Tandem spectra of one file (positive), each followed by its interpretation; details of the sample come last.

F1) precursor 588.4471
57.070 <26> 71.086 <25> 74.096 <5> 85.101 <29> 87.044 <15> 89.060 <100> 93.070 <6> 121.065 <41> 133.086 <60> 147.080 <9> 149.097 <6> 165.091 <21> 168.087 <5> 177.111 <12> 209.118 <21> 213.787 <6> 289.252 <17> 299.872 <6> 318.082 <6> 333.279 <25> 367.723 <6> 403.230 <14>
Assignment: Tentatively CCCCCCCCCCCCc1ccc(OCCOCCOCCOCCOCCOCCOCCO)cc1 or a related isomer (C32H58O8, [M+NH4]+). Estimated probability 0.52. Retention time: 382 s.
Assigned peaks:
- 57.070: C4H9+
- 71.086: C5H11+
- 85.101: C6H13+
- 87.044: C4H7O2+
- 93.070: C7H9+
- 121.065: C8H9O+
- 147.080: C10H11O+
- 149.097: C10H13O+
- 165.091: C10H13O2+
- 168.087: C5H14NO5+
- 209.118: C12H17O3+
- 289.252: C20H33O+
Candidates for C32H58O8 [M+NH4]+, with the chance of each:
- CCCCCCCCCCCCc1ccc(OCCOCCOCCOCCOCCOCCOCCO)cc1 (9%)
- CCCCCCCCCCC(C)c1ccc(OCCOCCOCCOCCOCCOCCOCCO)cc1 (in silico) (3%)
- something else (88%)

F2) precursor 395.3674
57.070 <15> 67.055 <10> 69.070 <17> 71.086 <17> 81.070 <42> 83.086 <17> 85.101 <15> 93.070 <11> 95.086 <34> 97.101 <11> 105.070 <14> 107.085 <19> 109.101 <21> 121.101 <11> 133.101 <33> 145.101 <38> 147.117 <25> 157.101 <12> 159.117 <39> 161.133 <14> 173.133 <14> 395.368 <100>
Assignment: Ion C29H47+, likely [M+H-2H2O]+ of C29H50O2; structure open. Likely class: Steroids and steroid derivatives. Estimated probability 0.86. Retention time: 382 s.
Assigned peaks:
- 57.070: C4H9+
- 67.055: C5H7+
- 69.070: C5H9+
- 71.086: C5H11+
- 81.070: C6H9+
- 83.086: C6H11+
- 85.101: C6H13+
- 93.070: C7H9+
- 95.086: C7H11+
- 97.101: C7H13+
- 105.070: C8H9+
- 107.085: C8H11+
- 109.101: C8H13+
- 121.101: C9H13+
- 133.101: C10H13+
- 145.101: C11H13+
- 147.117: C11H15+
- 157.101: C12H13+
- 159.117: C12H15+
- 161.133: C12H17+
- 173.133: C13H17+
- 395.368: C29H47+ precursor

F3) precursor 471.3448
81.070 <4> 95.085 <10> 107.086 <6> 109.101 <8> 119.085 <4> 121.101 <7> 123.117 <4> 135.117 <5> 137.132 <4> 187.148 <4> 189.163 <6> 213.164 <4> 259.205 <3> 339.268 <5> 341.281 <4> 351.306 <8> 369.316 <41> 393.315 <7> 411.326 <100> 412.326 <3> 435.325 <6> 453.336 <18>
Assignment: Mass differences fit H2O to 453.336. Fragments with one fitting formula: 121.101 C9H13+, 109.101 C8H13+, 107.086 C8H11+, 95.085 C7H11+. Formula candidates: C28H48NaO4+ (score 0.14, explains 80%). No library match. Retention time: 383 s.

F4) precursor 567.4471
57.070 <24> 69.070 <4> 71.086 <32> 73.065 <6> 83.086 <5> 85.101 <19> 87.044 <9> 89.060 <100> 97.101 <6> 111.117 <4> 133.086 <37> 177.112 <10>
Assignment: Tentatively CCCCCCCCCCCCCCOCCOCCOCCOCCOCCOCCOCCOCCO or a related isomer (C30H62O9, [M+H]+). Likely class: Organooxygen compounds. Estimated probability 0.51. Retention time: 385 s.
Assigned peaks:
- 57.070: C4H9+
- 69.070: C5H9+
- 71.086: C5H11+
- 73.065: C4H9O+
- 83.086: C6H11+
- 85.101: C6H13+
- 87.044: C4H7O2+
- 89.060: C4H9O2+
- 97.101: C7H13+
- 133.086: C6H13O3+
- 177.112: C8H17O4+
Candidates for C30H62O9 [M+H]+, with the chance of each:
- CCCCCCCCCCCCCCOCCOCCOCCOCCOCCOCCOCCOCCO (51%)
- something else (49%)

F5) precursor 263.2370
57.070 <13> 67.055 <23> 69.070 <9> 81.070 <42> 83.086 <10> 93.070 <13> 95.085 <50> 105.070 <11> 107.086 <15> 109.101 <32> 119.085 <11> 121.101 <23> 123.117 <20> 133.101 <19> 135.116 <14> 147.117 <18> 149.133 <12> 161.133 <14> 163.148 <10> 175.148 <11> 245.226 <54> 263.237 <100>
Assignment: Ion formula C18H31O+; adduct and structure open. Likely class: Fatty Acyls. Estimated probability 1.00. Retention time: 386 s.
Assigned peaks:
- 57.070: C4H9+
- 67.055: C5H7+
- 69.070: C5H9+
- 81.070: C6H9+
- 83.086: C6H11+
- 93.070: C7H9+
- 95.085: C7H11+
- 105.070: C8H9+
- 107.086: C8H11+
- 109.101: C8H13+
- 119.085: C9H11+
- 121.101: C9H13+
- 123.117: C9H15+
- 133.101: C10H13+
- 135.116: C10H15+
- 147.117: C11H15+
- 149.133: C11H17+
- 161.133: C12H17+
- 163.148: C12H19+
- 175.148: C13H19+ loss of C5H12O
- 245.226: C18H29+ loss of H2O
- 263.237: C18H31O+ precursor

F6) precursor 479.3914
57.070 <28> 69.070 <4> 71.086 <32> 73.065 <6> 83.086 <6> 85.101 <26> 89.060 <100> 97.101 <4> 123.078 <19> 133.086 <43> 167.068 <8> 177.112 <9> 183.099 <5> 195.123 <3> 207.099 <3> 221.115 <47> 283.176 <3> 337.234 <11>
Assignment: Fragments with one fitting formula: 133.086 C6H13O3+, 89.060 C4H9O2+, 85.101 C6H13+, 83.086 C6H11+, 73.065 C4H9O+, 71.086 C5H11+, 57.070 C4H9+. Commonly read as 133.086 (polyethylene glycol unit), 89.060 (polyethylene glycol unit), though other structures fit. Formula: undetermined. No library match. Retention time: 387 s.

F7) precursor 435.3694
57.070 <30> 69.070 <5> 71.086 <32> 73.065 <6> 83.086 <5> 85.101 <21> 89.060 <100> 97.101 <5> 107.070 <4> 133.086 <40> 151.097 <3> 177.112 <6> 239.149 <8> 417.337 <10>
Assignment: Tentatively CCCCCCCCCCCCCCOCCOCCOCCOCCOCCO or a related isomer (C24H50O6, [M+H]+). Likely class: Organooxygen compounds. Estimated probability 0.53. Retention time: 387 s.
Assigned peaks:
- 57.070: C4H9+
- 69.070: C5H9+
- 71.086: C5H11+
- 73.065: C4H9O+
- 83.086: C6H11+
- 85.101: C6H13+
- 97.101: C7H13+
- 107.070: C4H11O3+
- 239.149: C10H23O6+
Candidates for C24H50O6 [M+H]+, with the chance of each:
- CCCCCCCCCCCCCCOCCOCCOCCOCCOCCO (53%)
- something else (47%)

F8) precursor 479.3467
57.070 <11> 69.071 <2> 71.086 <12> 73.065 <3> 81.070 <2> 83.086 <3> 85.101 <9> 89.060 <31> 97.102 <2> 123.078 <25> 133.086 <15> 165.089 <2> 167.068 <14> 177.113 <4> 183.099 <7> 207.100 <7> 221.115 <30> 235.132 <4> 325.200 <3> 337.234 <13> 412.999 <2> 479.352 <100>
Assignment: Fragments with one fitting formula: 133.086 C6H13O3+, 97.102 C7H13+, 89.060 C4H9O2+, 85.101 C6H13+, 81.070 C6H9+, 73.065 C4H9O+, 71.086 C5H11+, 57.070 C4H9+. Commonly read as 133.086 (polyethylene glycol unit), 89.060 (polyethylene glycol unit), though other structures fit. Formula: undetermined. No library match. Retention time: 388 s.

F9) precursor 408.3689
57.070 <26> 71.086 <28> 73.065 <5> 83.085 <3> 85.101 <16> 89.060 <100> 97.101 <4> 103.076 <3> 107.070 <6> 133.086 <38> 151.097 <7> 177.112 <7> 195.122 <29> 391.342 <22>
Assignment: Tentatively 2-[2-[2-(2-tetradecoxyethoxy)ethoxy]ethoxy]ethanol, CCCCCCCCCCCCCCOCCOCCOCCOCCO or a related isomer (C22H46O5, [M+NH4]+). Likely class: Organooxygen compounds. Estimated probability 0.69. Retention time: 388 s.
Assigned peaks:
- 57.070: C4H9+
- 71.086: C5H11+
- 73.065: C4H9O+
- 85.101: C6H13+
- 107.070: C4H11O3+
- 151.097: C6H15O4+
- 195.122: C8H19O5+
- 391.342: C22H47O5+ loss of NH3
Candidates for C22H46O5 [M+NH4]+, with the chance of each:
- 2-[2-[2-(2-tetradecoxyethoxy)ethoxy]ethoxy]ethanol, CCCCCCCCCCCCCCOCCOCCOCCOCCO (69%)
- something else (31%)

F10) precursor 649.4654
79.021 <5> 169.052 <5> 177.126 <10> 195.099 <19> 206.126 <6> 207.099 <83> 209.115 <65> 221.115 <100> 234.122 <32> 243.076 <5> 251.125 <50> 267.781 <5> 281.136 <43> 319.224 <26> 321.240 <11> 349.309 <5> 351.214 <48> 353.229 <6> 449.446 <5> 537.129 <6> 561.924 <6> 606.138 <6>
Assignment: Ion C36H66NaO8+, likely [M+Na]+ of C36H66O8; structure open. Likely class: Fatty Acyls. This scan alone may not settle the call. Estimated probability 0.83. Retention time: 389 s.
Assigned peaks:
- 177.126: C10H18NaO+
- 195.099: C9H16NaO3+
- 207.099: C10H16NaO3+
- 209.115: C10H18NaO3+
- 221.115: C11H18NaO3+
- 251.125: C12H20NaO4+
- 281.136: C13H22NaO5+
- 319.224: C18H32NaO3+
- 321.240: C18H34NaO3+
- 349.309: C21H42NaO2+
- 351.214: C18H32NaO5+
- 353.229: C18H34NaO5+

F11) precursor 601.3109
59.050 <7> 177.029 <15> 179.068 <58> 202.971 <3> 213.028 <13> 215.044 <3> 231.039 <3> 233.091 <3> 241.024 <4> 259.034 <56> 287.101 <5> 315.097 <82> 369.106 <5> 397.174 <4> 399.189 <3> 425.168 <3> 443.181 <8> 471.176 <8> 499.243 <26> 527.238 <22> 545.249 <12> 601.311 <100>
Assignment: Ion C28H51NaO10P+, likely [M+Na]+ of C28H51O10P; structure open. Estimated probability 0.82. Retention time: 389 s.
Assigned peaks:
- 59.050: C3H7O+
- 177.029: C4H11NaO4P+
- 179.068: C8H12NaO3+
- 213.028: C7H11NaO4P+
- 215.044: C7H13NaO4P+
- 241.024: C8H11NaO5P+
- 259.034: C8H13NaO6P+
- 315.097: C12H21NaO6P+
- 397.174: C18H31NaO6P+
- 443.181: C19H33NaO8P+
- 471.176: C20H33NaO9P+
- 499.243: C23H41NaO8P+
- 527.238: C24H41NaO9P+ loss of C4H10O
- 545.249: C24H43NaO10P+ loss of C4H8
- 601.311: C28H51NaO10P+ precursor

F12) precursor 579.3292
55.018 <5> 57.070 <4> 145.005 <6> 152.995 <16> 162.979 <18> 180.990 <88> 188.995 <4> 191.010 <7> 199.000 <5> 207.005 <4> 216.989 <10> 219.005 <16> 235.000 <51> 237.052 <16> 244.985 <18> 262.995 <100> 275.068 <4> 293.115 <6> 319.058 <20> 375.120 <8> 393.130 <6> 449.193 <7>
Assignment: Best ion formula, uncertain: C28H52O10P+. Estimated probability 0.67. Retention time: 389 s.
Assigned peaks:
- 55.018: C3H3O+
- 57.070: C4H9+
- 145.005: C5H6O3P+
- 152.995: C3H6O5P+
- 162.979: C4H4O5P+
- 180.990: C4H6O6P+
- 191.010: C6H8O5P+
- 199.000: C4H8O7P+
- 207.005: C6H8O6P+
- 216.989: C7H6O6P+
- 219.005: C7H8O6P+
- 235.000: C7H8O7P+
- 237.052: C8H14O6P+
- 244.985: C8H6O7P+
- 262.995: C8H8O8P+
- 293.115: C12H22O6P+
- 393.130: C16H26O9P+
- 449.193: C20H34O9P+

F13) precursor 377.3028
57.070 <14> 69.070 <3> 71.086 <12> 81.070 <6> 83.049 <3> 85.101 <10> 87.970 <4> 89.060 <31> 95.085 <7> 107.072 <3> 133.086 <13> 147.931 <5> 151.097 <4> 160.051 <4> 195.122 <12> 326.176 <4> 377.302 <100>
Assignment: Ion C22H42NaO3+, likely [M+Na]+ of C22H42O3; structure open. This ion alone may not settle the call. Estimated probability 0.83. Retention time: 391 s.
Assigned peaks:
- 57.070: C4H9+
- 69.070: C5H9+
- 71.086: C5H11+
- 81.070: C6H9+
- 83.049: C5H7O+
- 85.101: C6H13+
- 95.085: C7H11+
- 377.302: C22H42NaO3+ precursor

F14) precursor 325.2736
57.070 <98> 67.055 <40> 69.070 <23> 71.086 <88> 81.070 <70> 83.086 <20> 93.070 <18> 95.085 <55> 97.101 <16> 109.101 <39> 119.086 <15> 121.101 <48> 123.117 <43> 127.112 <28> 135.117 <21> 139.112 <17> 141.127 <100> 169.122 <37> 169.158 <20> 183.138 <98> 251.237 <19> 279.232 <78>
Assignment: Ion C20H37O3+, likely [M+H]+ of C20H36O3; structure open. Estimated probability 0.85. Retention time: 394 s.
Assigned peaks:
- 57.070: C4H9+
- 67.055: C5H7+
- 69.070: C5H9+
- 71.086: C5H11+
- 81.070: C6H9+
- 83.086: C6H11+
- 93.070: C7H9+
- 95.085: C7H11+
- 97.101: C7H13+
- 109.101: C8H13+
- 119.086: C9H11+
- 121.101: C9H13+
- 123.117: C9H15+
- 127.112: C8H15O+
- 135.117: C10H15+
- 139.112: C9H15O+
- 141.127: C9H17O+
- 169.122: C10H17O2+
- 169.158: C11H21O+
- 183.138: C11H19O2+
- 251.237: C17H31O+ loss of C3H6O2
- 279.232: C18H31O2+ loss of C2H6O

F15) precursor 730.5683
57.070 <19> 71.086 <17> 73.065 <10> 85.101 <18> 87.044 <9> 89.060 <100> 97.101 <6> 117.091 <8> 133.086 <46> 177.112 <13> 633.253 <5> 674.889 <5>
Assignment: Tentatively CCCCCCCCCCCCCCCOCCOCCOCCOCCOCCOCCOCCOCCOCCOCCOCCO or a related isomer (C37H76O12, [M+NH4]+). Likely class: Organooxygen compounds. Estimated probability 0.53. Retention time: 397 s.
Assigned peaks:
- 57.070: C4H9+
- 71.086: C5H11+
- 73.065: C4H9O+
- 85.101: C6H13+
- 87.044: C4H7O2+
- 89.060: C4H9O2+
- 97.101: C7H13+
- 117.091: C6H13O2+
- 133.086: C6H13O3+
- 177.112: C8H17O4+
Candidates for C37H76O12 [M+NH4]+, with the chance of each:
- CCCCCCCCCCCCCCCOCCOCCOCCOCCOCCOCCOCCOCCOCCOCCOCCO (53%)
- something else (47%)

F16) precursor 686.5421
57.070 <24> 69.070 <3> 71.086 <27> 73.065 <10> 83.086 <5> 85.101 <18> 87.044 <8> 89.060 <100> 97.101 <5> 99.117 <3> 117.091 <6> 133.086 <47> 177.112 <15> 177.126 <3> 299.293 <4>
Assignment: Tentatively CCCCCCCCCCCCCCCOCCOCCOCCOCCOCCOCCOCCOCCOCCOCCO or a related isomer (C35H72O11, [M+NH4]+). Likely class: Organooxygen compounds. Estimated probability 0.52. Retention time: 398 s.
Assigned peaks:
- 57.070: C4H9+
- 71.086: C5H11+
- 73.065: C4H9O+
- 83.086: C6H11+
- 85.101: C6H13+
- 87.044: C4H7O2+
- 89.060: C4H9O2+
- 97.101: C7H13+
- 117.091: C6H13O2+
- 133.086: C6H13O3+
- 177.112: C8H17O4+
Candidates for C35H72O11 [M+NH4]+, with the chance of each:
- CCCCCCCCCCCCCCCOCCOCCOCCOCCOCCOCCOCCOCCOCCOCCO (40%)
- something else (60%)

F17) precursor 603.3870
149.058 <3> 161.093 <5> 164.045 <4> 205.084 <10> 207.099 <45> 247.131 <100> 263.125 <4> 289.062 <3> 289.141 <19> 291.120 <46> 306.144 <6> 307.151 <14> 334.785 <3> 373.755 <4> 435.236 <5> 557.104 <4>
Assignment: Best ion formula, uncertain: C30H60KO9+. This ion alone may not settle the call. Retention time: 399 s.

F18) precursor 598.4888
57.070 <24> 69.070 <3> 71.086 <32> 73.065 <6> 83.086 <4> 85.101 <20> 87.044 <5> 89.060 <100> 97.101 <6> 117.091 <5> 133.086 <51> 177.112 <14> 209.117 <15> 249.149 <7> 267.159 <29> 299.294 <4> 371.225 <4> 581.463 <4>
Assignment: Tentatively CCCCCCCCCCCCCCCOCCOCCOCCOCCOCCOCCOCCOCCO or a related isomer (C31H64O9, [M+NH4]+). Likely class: Organooxygen compounds. Estimated probability 0.63. Retention time: 400 s.
Assigned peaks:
- 57.070: C4H9+
- 71.086: C5H11+
- 73.065: C4H9O+
- 83.086: C6H11+
- 85.101: C6H13+
- 87.044: C4H7O2+
- 97.101: C7H13+
- 117.091: C6H13O2+
- 209.117: C12H17O3+
- 249.149: C15H21O3+
- 267.159: C15H23O4+
- 299.294: C19H39O2+
Candidates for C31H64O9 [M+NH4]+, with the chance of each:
- CCCCCCCCCCCCCCCOCCOCCOCCOCCOCCOCCOCCOCCO (63%)
- something else (37%)

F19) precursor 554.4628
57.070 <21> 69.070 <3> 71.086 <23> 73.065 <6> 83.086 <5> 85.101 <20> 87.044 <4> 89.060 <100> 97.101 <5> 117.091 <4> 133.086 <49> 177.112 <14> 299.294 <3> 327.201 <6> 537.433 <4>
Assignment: Tentatively CCCCCCCCCCCCCCCOCCOCCOCCOCCOCCOCCOCCO or a related isomer (C29H60O8, [M+NH4]+). Likely class: Organooxygen compounds. Estimated probability 0.65. Retention time: 401 s.
Assigned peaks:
- 57.070: C4H9+
- 71.086: C5H11+
- 73.065: C4H9O+
- 83.086: C6H11+
- 85.101: C6H13+
- 87.044: C4H7O2+
- 97.101: C7H13+
- 117.091: C6H13O2+
- 327.201: C14H31O8+
Candidates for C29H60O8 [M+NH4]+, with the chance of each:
- CCCCCCCCCCCCCCCOCCOCCOCCOCCOCCOCCOCCO (65%)
- something else (35%)

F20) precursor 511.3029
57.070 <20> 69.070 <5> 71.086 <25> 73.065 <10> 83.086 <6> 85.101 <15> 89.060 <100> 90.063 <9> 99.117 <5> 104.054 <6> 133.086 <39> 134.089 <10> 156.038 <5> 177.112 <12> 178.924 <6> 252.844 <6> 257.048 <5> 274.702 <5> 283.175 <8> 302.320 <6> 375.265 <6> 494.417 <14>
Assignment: Formula candidates: C24H48O9P+ (score 0.61, explains 66%). Top candidate: [M+H]+ of C24H47O9P. Assuming C24H48O9P+: fragment formulas: 375.265 C20H40O4P+, 177.112 C8H17O4+, 133.086 C6H13O3+, 99.117 C7H15+, 89.060 C4H9O2+, 85.101 C6H13+, 83.086 C6H11+, 73.065 C4H9O+, 71.086 C5H11+, 69.070 C5H9+, 57.070 C4H9+. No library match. Retention time: 402 s.

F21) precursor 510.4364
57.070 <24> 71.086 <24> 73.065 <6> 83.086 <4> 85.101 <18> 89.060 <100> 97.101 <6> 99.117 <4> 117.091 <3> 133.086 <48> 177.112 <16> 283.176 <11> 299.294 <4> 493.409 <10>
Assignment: Tentatively CCCCCCCCCCCCCCCOCCOCCOCCOCCOCCOCCO or a related isomer (C27H56O7, [M+NH4]+). Likely class: Organooxygen compounds. Estimated probability 0.64. Retention time: 402 s.
Assigned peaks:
- 57.070: C4H9+
- 71.086: C5H11+
- 73.065: C4H9O+
- 85.101: C6H13+
- 97.101: C7H13+
- 283.176: C12H27O7+
- 493.409: C27H57O7+ loss of NH3
Candidates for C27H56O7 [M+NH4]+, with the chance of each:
- CCCCCCCCCCCCCCCOCCOCCOCCOCCOCCOCCO (64%)
- something else (36%)

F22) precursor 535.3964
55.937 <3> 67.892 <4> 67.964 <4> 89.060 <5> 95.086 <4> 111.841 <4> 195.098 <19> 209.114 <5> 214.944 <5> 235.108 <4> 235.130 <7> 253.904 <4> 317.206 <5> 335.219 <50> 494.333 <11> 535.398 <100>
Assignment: Ion C30H56NaO6+, likely [M+Na]+ of C30H56O6; structure open. Estimated probability 0.74. Retention time: 403 s.
Assigned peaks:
- 95.086: C7H11+
- 195.098: C9H16NaO3+
- 209.114: C10H18NaO3+
- 235.130: C12H20NaO3+
- 335.219: C18H32NaO4+
- 535.398: C30H56NaO6+ precursor

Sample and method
Organism or sample type: Homo sapiens
Mass spectrometer: Q Exactive
Study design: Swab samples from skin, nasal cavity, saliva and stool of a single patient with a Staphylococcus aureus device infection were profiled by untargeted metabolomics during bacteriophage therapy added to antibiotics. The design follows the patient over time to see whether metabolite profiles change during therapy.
Clinical group: Staphylococcus aureus device infection
Time: day 24
Treatment: bacteriophage therapy with antibiotics
Method: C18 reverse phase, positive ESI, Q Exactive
Extract: ethanol-water (1:1)
Material: skin swab
Project: Bacteriophage
MassIVE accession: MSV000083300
